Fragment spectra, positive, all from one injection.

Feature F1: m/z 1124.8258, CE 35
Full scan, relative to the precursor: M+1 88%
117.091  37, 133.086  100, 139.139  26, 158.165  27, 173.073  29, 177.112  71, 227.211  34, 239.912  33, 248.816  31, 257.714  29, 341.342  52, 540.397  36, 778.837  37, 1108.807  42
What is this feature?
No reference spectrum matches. Formula: undetermined. Low-mass fragments fit 158.165 C8H20N3+, 117.091 C6H13O2+. Elutes at 4.3 min.

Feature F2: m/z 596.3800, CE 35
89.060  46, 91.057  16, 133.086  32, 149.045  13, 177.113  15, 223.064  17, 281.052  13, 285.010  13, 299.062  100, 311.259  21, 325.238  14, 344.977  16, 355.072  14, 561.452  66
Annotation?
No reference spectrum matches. Formula: undetermined. Low-mass fragments fit 89.060 C4H9O2+. The spectrum may be mixed. Elutes at 4.3 min.

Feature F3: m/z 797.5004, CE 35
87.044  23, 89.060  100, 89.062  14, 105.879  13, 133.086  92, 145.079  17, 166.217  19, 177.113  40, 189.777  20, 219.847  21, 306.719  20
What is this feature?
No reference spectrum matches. Formula: undetermined. Low-mass fragments fit 89.060 C4H9O2+, 87.044 C4H7O2+. The spectrum may be mixed. Elutes at 4.4 min.

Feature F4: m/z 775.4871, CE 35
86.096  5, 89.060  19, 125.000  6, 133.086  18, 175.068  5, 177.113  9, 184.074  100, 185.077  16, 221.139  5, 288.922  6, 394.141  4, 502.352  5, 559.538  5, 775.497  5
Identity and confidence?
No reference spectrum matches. Formula: undetermined. Low-mass fragments fit 89.060 C4H9O2+. The spectrum may be mixed. Elutes at 4.4 min.

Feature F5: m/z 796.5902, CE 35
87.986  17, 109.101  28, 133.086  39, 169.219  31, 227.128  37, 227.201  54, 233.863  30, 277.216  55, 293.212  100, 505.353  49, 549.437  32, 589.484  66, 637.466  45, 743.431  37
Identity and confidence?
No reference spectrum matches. Formula: undetermined. Low-mass fragments fit 109.101 C8H13+. The spectrum may be mixed. Elutes at 4.6 min.

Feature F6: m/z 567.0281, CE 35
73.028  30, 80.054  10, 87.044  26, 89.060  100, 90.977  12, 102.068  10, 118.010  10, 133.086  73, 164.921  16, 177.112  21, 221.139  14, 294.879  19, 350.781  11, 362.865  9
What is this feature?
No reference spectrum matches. Formula: undetermined. Low-mass fragments fit 89.060 C4H9O2+, 87.044 C4H7O2+, 73.028 C3H5O2+. The spectrum may be mixed. Elutes at 5.1 min.

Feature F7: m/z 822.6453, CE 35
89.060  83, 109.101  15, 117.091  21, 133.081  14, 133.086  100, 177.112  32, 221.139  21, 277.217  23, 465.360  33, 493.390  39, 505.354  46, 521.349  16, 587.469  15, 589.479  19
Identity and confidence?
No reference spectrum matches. Formula: undetermined. Low-mass fragments fit 117.091 C6H13O2+, 109.101 C8H13+, 89.060 C4H9O2+. The spectrum may be mixed. Elutes at 5.1 min.

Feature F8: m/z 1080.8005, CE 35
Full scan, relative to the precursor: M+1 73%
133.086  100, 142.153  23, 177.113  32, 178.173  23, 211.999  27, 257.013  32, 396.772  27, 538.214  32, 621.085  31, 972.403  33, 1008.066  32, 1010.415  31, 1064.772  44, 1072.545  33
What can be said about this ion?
Ion formula probably C54H114NO19+. The call may need more than this one scan. Much of the strong signal is not assigned to this ion. Elutes at 5.2 min.

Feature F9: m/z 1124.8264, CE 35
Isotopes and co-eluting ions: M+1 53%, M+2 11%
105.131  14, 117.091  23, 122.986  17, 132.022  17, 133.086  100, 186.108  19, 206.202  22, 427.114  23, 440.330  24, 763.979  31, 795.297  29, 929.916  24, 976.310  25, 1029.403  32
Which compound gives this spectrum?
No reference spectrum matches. Formula: undetermined. Low-mass fragments fit 117.091 C6H13O2+. Elutes at 5.4 min.

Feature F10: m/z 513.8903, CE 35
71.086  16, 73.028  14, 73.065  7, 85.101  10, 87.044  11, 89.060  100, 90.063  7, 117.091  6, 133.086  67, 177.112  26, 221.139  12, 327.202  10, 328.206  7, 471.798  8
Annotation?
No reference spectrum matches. Formula: undetermined. Low-mass fragments fit 117.091 C6H13O2+, 89.060 C4H9O2+, 87.044 C4H7O2+, 85.101 C6H13+, 73.065 C4H9O+, 73.028 C3H5O2+, 71.086 C5H11+. The spectrum may be mixed. Elutes at 5.6 min.

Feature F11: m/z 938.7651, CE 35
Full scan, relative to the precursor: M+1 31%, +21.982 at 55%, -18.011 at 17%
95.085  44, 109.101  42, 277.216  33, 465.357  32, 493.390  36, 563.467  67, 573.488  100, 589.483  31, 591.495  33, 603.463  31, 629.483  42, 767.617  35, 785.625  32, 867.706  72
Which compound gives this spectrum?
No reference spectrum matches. Formula: undetermined. Low-mass fragments fit 109.101 C8H13+, 95.085 C7H11+. Elutes at 6.0 min.

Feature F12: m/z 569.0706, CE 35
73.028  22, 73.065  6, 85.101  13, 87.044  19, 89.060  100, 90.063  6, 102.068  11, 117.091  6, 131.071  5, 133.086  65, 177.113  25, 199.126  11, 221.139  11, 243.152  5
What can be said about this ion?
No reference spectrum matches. Formula candidates: C24H22ClO14+, score 0.18. Low-mass fragments fit 131.071 C6H11O3+, 117.091 C6H13O2+, 89.060 C4H9O2+, 87.044 C4H7O2+, 85.101 C6H13+, 73.065 C4H9O+, 73.028 C3H5O2+. The spectrum may be mixed. Elutes at 6.2 min.

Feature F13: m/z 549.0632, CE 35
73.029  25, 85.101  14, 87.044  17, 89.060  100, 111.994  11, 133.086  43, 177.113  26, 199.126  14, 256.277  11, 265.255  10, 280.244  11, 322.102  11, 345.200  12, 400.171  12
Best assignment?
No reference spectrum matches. Formula: undetermined. Low-mass fragments fit 89.060 C4H9O2+, 87.044 C4H7O2+, 85.101 C6H13+, 73.029 C3H5O2+. The spectrum may be mixed. Elutes at 6.5 min.

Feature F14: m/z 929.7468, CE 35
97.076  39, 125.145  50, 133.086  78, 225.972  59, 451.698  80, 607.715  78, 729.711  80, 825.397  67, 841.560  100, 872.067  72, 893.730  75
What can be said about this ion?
Ion formula probably C60H98NO6+. What was isolated is the M+1 isotope of that ion. Elutes at 7.1 min.

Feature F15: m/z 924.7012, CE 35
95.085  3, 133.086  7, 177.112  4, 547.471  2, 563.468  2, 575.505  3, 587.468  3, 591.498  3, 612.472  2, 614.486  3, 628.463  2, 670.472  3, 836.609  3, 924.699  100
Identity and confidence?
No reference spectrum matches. Formula: undetermined. Low-mass fragments fit 95.085 C7H11+. The spectrum may be mixed. Elutes at 7.3 min.

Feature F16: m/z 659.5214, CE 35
80.054  6, 83.086  6 "C6H11+", 85.101  11 "C6H13+", 87.044  13 "C4H7O2+", 89.060  96, 97.101  5 "C7H13+", 117.091  10 "C6H13O2+", 133.086  55, 177.112  18, 199.125  5, 221.139  7, 265.165  4 "C12H25O6+", 321.240  5 "C18H34NaO3+", 659.523  100 "precursor"
Annotation?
Ion formula probably C39H72NaO6+. The spectrum may be mixed. Elutes at 7.3 min.

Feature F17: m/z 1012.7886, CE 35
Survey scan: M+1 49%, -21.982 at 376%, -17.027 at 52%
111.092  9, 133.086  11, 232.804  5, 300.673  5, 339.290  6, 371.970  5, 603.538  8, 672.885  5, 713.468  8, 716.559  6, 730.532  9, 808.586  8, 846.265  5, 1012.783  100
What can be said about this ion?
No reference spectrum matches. Formula: undetermined. Low-mass fragments fit 111.092 C6H11N2+. Elutes at 7.5 min.

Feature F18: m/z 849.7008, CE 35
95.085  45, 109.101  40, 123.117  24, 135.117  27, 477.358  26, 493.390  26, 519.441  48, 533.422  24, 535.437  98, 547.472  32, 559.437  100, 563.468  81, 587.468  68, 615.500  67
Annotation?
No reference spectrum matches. Formula: undetermined. Low-mass fragments fit 135.117 C10H15+, 123.117 C9H15+, 109.101 C8H13+, 95.085 C7H11+. Elutes at 7.8 min.

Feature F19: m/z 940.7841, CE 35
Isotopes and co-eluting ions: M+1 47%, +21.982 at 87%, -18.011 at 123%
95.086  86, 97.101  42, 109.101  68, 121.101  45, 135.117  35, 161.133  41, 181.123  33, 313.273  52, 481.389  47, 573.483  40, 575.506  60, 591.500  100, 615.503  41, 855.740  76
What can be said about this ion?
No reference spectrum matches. Formula: undetermined. Low-mass fragments fit 161.133 C12H17+, 135.117 C10H15+, 121.101 C9H13+, 109.101 C8H13+, 97.101 C7H13+, 95.086 C7H11+. Elutes at 8.1 min.

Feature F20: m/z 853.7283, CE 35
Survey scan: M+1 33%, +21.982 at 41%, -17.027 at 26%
95.086  24 "C7H11+", 121.101  27 "C9H13+", 139.112  13 "C9H15O+", 163.112  15 "C11H15O+", 227.128  15 "C12H19O4+", 245.139  42 "C12H21O5+", 301.165  27 "C15H25O6+", 313.274  38 "C19H37O3+", 339.291  28 "C21H39O3+", 539.396  100, 557.404  22, 565.411  95, 577.521  91 "C37H69O4+", 583.421  20
Which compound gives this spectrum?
Ion formula probably C53H98NaO6+. The call may need more than this one scan. Elutes at 8.2 min.

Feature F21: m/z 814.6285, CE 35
87.044  13 "C4H7O2+", 89.060  55, 109.101  9 "C8H13+", 117.091  10 "C6H13O2+", 133.086  50, 177.113  23, 184.074  100 "C5H15NO4P+", 185.077  18, 186.078  11, 221.139  12, 517.391  15, 541.403  14 "C31H58O5P+", 577.520  9 "C37H69O4+", 814.629  63 "precursor"
Annotation?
Likely formula C46H88NO8P ([M+H]+, ion C46H89NO8P+). Likely class: Glycerophospholipids. The spectrum may be mixed. Elutes at 8.4 min.

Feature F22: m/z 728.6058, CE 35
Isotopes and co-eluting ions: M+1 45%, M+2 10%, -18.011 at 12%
83.086  10 "C6H11+", 85.101  8 "C6H13+", 89.060  8, 95.086  14 "C7H11+", 97.101  24 "C7H13+", 109.102  9 "C8H13+", 125.096  23 "C8H13O+", 171.102  8 "C9H15O3+", 189.113  21 "C9H17O4+", 227.128  82 "C12H19O4+", 455.337  100 "C26H47O6+", 483.369  46 "C28H51O6+", 523.472  53 "C33H63O4+", 693.568  68 "C42H77O7+ (H2O + NH3 lost)"
What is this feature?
Ion formula probably C42H82NO8+. Elutes at 8.5 min.

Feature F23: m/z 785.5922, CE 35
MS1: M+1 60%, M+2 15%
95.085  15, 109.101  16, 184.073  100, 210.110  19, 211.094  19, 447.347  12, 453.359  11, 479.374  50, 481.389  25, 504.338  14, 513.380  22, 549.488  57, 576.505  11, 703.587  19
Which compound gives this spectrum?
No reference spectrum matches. Formula: undetermined. Low-mass fragments fit 109.101 C8H13+, 95.085 C7H11+. Elutes at 8.6 min.

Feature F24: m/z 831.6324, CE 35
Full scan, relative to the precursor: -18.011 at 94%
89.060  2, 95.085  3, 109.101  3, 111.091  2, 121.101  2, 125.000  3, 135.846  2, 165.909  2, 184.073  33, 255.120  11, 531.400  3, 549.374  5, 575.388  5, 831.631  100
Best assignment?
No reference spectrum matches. Formula: undetermined. Low-mass fragments fit 121.101 C9H13+, 111.091 C6H11N2+, 109.101 C8H13+, 95.085 C7H11+, 89.060 C4H9O2+. Elutes at 8.8 min.

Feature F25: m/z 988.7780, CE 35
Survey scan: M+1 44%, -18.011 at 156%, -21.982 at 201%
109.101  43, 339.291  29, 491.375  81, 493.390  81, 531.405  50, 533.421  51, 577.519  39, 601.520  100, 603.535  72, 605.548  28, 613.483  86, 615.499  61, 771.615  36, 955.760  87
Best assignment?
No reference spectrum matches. Formula: undetermined. Low-mass fragments fit 109.101 C8H13+. Elutes at 9.5 min.

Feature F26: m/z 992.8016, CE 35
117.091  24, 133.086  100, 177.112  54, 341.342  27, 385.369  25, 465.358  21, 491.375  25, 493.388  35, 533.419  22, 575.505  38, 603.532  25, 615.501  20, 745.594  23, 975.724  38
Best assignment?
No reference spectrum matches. Formula: undetermined. Low-mass fragments fit 117.091 C6H13O2+. Elutes at 9.7 min.

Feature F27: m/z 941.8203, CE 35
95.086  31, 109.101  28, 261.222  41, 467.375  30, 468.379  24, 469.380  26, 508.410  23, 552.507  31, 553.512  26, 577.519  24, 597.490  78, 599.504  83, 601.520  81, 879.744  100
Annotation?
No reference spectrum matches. Formula: undetermined. Low-mass fragments fit 109.101 C8H13+, 95.086 C7H11+. Elutes at 10.1 min.

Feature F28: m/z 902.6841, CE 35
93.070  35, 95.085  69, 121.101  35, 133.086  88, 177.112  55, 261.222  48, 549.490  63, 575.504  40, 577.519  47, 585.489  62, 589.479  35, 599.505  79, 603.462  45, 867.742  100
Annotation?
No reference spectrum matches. Formula: undetermined. Low-mass fragments fit 121.101 C9H13+, 95.085 C7H11+, 93.070 C7H9+. Elutes at 10.2 min.

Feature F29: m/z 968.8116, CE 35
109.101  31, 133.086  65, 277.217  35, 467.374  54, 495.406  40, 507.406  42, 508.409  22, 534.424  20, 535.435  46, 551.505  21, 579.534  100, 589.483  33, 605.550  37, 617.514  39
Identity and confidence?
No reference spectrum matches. Formula: undetermined. Low-mass fragments fit 109.101 C8H13+. The spectrum may be mixed. Elutes at 10.3 min.

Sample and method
Sample origin: Homo sapiens
Acquired on: Obitrap ID-X Tribrid
Study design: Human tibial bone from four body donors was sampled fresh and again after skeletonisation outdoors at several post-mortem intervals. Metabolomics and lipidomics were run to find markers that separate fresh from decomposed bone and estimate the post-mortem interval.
Material: tibial bone
Decomposition stage: Fresh
Clinical group: deceased body donor
Time: 2-10 days (fresh, pre-placement)
Method: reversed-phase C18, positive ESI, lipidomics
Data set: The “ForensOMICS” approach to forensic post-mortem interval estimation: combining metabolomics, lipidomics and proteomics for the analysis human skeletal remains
